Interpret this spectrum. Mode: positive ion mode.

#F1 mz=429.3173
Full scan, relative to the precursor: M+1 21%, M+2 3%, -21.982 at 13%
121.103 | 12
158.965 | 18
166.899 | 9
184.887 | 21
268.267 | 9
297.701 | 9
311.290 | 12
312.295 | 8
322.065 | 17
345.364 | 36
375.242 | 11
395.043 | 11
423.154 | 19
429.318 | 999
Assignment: Unknown. Eluted at 9.3 min. CE 15.

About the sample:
Acquired on: Waters SYNAPT G2-S
